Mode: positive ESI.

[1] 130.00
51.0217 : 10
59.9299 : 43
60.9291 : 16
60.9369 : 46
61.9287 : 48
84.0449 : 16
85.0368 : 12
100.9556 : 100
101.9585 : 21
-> Reads as inorganic or metal-containing ion. RT = 15.4 min

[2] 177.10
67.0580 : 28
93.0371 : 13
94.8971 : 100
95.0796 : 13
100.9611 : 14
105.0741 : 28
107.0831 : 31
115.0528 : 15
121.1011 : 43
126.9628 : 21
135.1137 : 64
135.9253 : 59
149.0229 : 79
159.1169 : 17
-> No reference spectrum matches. Formula: undetermined. RT = 15.3 min

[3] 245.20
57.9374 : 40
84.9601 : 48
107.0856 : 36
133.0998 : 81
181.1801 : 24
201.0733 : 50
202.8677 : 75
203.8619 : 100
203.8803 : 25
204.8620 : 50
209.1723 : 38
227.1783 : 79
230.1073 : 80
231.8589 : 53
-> Reads as inorganic or metal-containing ion. A better scan would help confirm this. RT = 15.4 min

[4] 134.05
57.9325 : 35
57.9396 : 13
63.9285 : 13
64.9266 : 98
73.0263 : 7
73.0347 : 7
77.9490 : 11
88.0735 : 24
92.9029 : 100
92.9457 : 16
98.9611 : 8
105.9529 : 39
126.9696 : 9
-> Reads as inorganic or metal-containing ion. RT = 15.4 min

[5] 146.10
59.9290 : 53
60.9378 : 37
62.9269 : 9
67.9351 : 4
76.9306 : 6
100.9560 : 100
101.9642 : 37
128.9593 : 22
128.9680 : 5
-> Reads as inorganic or metal-containing ion. RT = 15.4 min

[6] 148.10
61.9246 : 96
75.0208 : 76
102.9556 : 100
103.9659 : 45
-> Reads as inorganic or metal-containing ion. A better scan would help confirm this. RT = 15.4 min

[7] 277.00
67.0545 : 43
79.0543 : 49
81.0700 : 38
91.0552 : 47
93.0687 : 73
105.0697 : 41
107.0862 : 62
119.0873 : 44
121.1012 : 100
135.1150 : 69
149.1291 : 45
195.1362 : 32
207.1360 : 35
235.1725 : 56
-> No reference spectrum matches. Formula: undetermined. Fragments with one fitting formula: 79.0543 C6H7+, 67.0545 C5H7+. RT = 15.4 min

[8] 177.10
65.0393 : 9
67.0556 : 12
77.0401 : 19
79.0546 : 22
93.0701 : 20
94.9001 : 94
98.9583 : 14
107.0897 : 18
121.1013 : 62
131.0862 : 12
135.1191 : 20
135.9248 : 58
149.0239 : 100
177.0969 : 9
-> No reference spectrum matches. Formula: undetermined. Fragments with one fitting formula: 93.0701 C7H9+, 79.0546 C6H7+. RT = 15.4 min

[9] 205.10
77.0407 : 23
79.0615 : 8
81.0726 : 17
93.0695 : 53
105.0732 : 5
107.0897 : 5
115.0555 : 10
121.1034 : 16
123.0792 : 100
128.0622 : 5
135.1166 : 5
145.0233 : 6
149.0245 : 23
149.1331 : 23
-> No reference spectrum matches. Formula: undetermined. RT = 15.4 min

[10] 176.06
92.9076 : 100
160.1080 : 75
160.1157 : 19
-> Reads as inorganic or metal-containing ion. A better scan would help confirm this. RT = 15.4 min

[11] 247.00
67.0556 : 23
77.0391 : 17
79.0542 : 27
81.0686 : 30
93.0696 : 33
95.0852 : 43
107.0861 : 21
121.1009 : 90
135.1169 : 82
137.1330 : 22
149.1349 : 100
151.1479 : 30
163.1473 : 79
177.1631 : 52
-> Reads as inorganic or metal-containing ion. A better scan would help confirm this. RT = 15.4 min

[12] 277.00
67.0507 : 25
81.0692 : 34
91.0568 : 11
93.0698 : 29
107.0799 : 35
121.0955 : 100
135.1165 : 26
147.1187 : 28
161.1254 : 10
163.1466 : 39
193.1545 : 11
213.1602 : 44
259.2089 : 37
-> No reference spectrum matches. Formula: undetermined. Fragments with one fitting formula: 93.0698 C7H9+. RT = 15.4 min

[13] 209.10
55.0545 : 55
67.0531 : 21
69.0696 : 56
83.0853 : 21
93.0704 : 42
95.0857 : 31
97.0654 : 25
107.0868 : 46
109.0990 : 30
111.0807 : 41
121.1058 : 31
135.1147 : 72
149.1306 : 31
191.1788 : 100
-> Reads as inorganic or metal-containing ion. A better scan would help confirm this. RT = 15.4 min

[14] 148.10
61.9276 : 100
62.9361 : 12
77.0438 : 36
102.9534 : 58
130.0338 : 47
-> Reads as inorganic or metal-containing ion. A better scan would help confirm this. RT = 15.4 min

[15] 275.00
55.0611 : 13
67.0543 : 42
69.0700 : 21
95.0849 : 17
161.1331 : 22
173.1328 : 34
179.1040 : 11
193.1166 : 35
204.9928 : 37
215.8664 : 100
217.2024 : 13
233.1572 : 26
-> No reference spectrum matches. Formula: undetermined. Fragments with one fitting formula: 69.0700 C5H9+, 67.0543 C5H7+. RT = 15.4 min

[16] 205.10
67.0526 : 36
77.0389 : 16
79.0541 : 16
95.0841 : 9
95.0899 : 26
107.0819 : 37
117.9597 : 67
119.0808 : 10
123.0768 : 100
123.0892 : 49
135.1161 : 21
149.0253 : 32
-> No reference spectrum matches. Formula: undetermined. Fragments with one fitting formula: 107.0819 C3H11N2O2+, 79.0541 C6H7+, 77.0389 C6H5+. RT = 15.4 min

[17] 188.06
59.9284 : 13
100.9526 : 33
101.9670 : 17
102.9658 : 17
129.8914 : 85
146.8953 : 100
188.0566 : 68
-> Reads as inorganic or metal-containing ion. RT = 15.4 min

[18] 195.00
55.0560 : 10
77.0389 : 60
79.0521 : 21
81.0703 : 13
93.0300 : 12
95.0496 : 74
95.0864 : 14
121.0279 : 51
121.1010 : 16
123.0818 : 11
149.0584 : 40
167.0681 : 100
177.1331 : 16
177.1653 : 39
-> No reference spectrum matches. Formula: undetermined. RT = 15.4 min

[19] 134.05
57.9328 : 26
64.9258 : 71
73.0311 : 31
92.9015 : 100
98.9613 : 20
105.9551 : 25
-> Reads as inorganic or metal-containing ion. RT = 15.4 min

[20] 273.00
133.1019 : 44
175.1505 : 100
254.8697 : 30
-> Reads as inorganic or metal-containing ion. A better scan would help confirm this. RT = 15.4 min

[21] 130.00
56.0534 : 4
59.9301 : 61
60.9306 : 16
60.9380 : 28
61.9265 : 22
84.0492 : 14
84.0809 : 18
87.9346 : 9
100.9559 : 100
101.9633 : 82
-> Reads as inorganic or metal-containing ion. RT = 15.4 min

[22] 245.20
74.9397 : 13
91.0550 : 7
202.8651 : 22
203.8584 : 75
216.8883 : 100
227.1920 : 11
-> Reads as inorganic or metal-containing ion. A better scan would help confirm this. RT = 15.4 min

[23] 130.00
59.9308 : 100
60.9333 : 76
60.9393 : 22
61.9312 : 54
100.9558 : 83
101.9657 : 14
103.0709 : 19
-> Reads as inorganic or metal-containing ion. RT = 15.4 min

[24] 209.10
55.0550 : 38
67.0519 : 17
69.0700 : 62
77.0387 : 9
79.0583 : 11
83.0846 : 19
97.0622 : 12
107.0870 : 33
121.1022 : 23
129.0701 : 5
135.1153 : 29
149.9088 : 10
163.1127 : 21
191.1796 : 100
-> Reads as inorganic or metal-containing ion. A better scan would help confirm this. RT = 15.4 min

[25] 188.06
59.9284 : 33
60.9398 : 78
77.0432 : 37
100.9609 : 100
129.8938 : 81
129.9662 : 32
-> Reads as inorganic or metal-containing ion. A better scan would help confirm this. RT = 15.4 min

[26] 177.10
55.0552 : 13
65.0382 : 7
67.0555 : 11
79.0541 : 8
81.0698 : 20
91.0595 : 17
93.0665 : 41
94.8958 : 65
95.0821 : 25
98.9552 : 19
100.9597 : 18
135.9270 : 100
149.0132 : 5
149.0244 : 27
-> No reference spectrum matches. Formula: undetermined. Fragments with one fitting formula: 81.0698 C6H9+, 79.0541 C6H7+, 65.0382 C5H5+. RT = 15.4 min

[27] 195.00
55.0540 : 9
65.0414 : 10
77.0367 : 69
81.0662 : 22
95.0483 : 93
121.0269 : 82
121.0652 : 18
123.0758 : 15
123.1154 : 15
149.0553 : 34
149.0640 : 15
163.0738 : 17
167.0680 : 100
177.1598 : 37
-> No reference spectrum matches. Formula: undetermined. RT = 15.4 min

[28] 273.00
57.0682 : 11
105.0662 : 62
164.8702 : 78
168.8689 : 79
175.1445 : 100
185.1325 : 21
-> Reads as inorganic or metal-containing ion. A better scan would help confirm this. RT = 15.4 min

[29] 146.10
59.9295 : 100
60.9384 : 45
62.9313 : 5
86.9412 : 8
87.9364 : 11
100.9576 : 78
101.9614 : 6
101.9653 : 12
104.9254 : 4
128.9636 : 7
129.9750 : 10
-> Reads as inorganic or metal-containing ion. RT = 15.4 min

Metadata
Source: Mus musculus
Acquired on: ABI Sciex 5600 TripleTOF
Study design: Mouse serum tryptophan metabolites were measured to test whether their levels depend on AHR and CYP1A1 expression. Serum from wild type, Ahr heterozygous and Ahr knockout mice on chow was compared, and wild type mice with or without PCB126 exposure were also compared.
Run details: material: serum; treatment: none (chow diet); genotype: Ahr heterozygous (Ahr+/-); chromatography: Reversed phase; ACQUITY UPLC BEH C18 (100 x 2.1mm,1.7um)
Title: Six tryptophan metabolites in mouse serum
